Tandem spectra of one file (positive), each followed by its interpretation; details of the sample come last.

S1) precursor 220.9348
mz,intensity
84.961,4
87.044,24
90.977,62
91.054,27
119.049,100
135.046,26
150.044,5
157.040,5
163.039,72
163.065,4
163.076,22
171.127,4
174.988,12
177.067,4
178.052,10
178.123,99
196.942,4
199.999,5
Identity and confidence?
No confident formula. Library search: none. It comes off at 1.4 min.

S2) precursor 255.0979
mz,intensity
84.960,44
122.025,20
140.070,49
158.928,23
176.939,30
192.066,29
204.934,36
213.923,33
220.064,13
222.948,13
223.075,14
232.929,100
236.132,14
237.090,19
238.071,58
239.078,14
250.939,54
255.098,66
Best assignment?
Tentative composition C11H15N2O5+. Some main peaks are unassigned, so the spectrum may be mixed. It comes off at 0.8 min.

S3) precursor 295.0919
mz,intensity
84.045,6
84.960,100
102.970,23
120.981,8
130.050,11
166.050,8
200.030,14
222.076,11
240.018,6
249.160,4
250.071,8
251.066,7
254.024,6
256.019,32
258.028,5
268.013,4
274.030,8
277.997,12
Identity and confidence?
Low-mass fragments fit 130.050 C5H8NO3+, 84.045 C4H6NO+. No confident formula. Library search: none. It comes off at 2.1 min.

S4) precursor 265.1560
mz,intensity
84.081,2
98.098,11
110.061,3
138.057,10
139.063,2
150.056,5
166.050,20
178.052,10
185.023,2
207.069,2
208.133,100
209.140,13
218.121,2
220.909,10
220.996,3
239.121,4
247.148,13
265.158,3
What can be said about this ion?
Tentative composition C14H21N2O3+. It comes off at 2.4 min.
Assigned peaks: 209.140 = C12H19NO2+•; 208.133 = C12H18NO2+; 166.050 = C8H8NO3+; 98.098 = C6H12N+

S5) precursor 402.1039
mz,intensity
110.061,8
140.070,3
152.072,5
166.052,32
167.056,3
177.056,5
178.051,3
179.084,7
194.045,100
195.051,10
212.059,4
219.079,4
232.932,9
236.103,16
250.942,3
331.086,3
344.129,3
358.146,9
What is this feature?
Tentative composition C16H20NO11+. This ion alone may not settle the call. It comes off at 2.5 min.
Assigned peaks: 236.103 = C13H16O4+•; 194.045 = C9H8NO4+

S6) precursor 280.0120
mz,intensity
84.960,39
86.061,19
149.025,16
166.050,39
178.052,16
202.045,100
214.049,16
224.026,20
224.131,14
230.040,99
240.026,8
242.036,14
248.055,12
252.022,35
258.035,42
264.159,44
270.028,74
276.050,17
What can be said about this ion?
Low-mass fragments fit 86.061 C4H8NO+. No confident formula. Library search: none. It comes off at 2.1 min.

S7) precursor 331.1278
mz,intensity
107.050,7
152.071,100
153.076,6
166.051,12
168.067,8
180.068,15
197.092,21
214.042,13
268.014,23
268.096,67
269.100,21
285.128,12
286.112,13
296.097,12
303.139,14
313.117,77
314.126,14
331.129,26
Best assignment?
Precursor loses H2O to 313.117. Ranked ion formulas (unconfirmed): C17H19N2O5+ (69% of fragment height). Top candidate: [M+H]+ of C17H18N2O5. Under C17H19N2O5+: main product ions: 313.117 C17H17N2O4+, 268.096 C16H14NO3+, 197.092 C9H13N2O3+, 168.067 C8H10NO3+, 166.051 C8H8NO3+, 152.071 C8H10NO2+, 107.050 C7H7O+. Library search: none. It comes off at 1.7 min.

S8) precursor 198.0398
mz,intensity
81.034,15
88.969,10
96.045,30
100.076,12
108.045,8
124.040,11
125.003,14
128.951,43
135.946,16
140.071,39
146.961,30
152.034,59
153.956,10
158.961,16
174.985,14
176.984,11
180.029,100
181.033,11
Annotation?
Likely formula C8H7NO5 ([M+H]+, ion C8H8NO5+). Some main peaks are unassigned, so the spectrum may be mixed. It comes off at 0.7 min.

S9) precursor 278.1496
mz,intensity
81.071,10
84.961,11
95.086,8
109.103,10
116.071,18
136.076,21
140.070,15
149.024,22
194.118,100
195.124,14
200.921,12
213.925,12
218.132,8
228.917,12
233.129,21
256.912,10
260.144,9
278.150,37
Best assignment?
Precursor loses CH3NO to 233.129. Low-mass fragments fit 116.071 C5H10NO2+, 95.086 C7H11+, 81.071 C6H9+. Ranked ion formulas (unconfirmed): C14H20N3O3+ (57% of fragment height). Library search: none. It comes off at 0.7 min.

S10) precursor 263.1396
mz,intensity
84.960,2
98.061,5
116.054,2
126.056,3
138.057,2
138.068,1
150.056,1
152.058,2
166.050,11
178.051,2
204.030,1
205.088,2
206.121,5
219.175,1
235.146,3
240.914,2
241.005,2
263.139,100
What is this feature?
Likely formula C14H18N2O3 ([M+H]+, ion C14H19N2O3+). It comes off at 2.2 min.
Possible structures for C14H18N2O3 [M+H]+ (probability): Methohexital, C=CCC1(C(C)C#CCC)C(=O)NC(=O)N(C)C1=O (13%); other (87%)
Assigned peaks: 263.139 = precursor; 166.050 = C8H8NO3+; 152.058 = C7H8N2O2+•; 150.056 = C8H8NO2+; 138.068 = C8H10O2+•; 126.056 = C6H8NO2+; 98.061 = C5H8NO+

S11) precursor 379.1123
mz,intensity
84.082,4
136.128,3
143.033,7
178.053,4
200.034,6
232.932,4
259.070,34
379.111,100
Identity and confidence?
Low-mass fragments fit 84.082 C5H10N+. No confident formula. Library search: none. It comes off at 1.8 min.

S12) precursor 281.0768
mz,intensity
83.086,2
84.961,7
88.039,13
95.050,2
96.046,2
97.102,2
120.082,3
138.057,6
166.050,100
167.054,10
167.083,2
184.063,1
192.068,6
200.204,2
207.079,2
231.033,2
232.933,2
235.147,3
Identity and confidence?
Likely formula C12H12N2O6 ([M+H]+, ion C12H13N2O6+). It comes off at 0.9 min.
Possible structures for C12H12N2O6 [M+H]+ (probability): O=C(CCCN1C(=O)C=CC1=O)ON1C(=O)CCC1=O (34%); other (66%)
Assigned peaks: 166.050 = C8H8NO3+; 88.039 = C3H6NO2+

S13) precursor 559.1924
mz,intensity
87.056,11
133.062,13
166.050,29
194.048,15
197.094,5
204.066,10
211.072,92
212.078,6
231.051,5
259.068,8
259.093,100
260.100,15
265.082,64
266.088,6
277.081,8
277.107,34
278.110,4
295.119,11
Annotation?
Low-mass fragments fit 87.056 C3H7N2O+. Ranked ion formulas (unconfirmed): C27H31N2O11+ (93% of fragment height). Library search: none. It comes off at 0.6 min.

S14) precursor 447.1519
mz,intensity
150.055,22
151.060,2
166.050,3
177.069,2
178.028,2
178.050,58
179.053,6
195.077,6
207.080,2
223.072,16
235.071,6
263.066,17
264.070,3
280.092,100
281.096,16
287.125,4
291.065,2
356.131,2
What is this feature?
Ranked ion formulas (unconfirmed): C20H23N4O8+ (97% of fragment height). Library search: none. It comes off at 2.5 min.

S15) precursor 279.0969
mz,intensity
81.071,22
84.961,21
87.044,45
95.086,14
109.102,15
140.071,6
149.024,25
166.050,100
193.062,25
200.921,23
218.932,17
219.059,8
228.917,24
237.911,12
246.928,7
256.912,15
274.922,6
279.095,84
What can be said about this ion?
Low-mass fragments fit 140.071 C7H10NO2+, 109.102 C8H13+, 95.086 C7H11+, 87.044 C4H7O2+, 81.071 C6H9+. Ranked ion formulas (unconfirmed): C13H15N2O5+ (56% of fragment height). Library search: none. It comes off at 1.1 min.

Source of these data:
Source: Zea mays
MS platform: Q-Exactive
Preparation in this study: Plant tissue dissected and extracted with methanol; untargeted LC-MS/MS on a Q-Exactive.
Treatment: untreated control
Material: corn plant tissue
Extract: methanol
Data set: Corn-Bacillus Interaction V
